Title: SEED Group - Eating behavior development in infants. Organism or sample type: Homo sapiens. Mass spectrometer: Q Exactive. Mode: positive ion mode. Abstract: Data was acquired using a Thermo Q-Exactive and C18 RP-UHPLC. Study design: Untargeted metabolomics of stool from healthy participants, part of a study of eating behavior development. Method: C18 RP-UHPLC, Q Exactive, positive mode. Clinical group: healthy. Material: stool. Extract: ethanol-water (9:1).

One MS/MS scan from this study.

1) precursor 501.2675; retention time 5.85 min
67.0545;0.10 = C5H7+
69.0701;0.10 = C5H9+
79.0543;0.08 = C6H7+
81.0700;0.09 = C6H9+
91.0542;0.11 = C7H7+
93.0698;0.10 = C7H9+
95.0855;0.33 = C7H11+
105.0698;0.09 = C8H9+
107.0855;0.22 = C8H11+
109.1011;0.04 = C8H13+
117.0698;0.21 = C9H9+
119.0854;0.15 = C9H11+
121.1011;0.06
131.0854;0.21 = C10H11+
133.1011;0.08
145.1011;0.50 = C11H13+
159.1168;0.24 = C12H15+
173.1324;0.09 = C13H17+
199.1691;0.11 = C12H23O2+
200.1725;0.10
201.1633;1.00 = C15H21+
202.1664;0.08
379.1594;0.04
397.1713;0.07
415.1824;0.47
433.1929;0.50
451.2033;0.04
456.2084;0.04
What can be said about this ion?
Ion formula probably C25H41O10+. A better scan would help confirm this. Estimated probability 0.75.
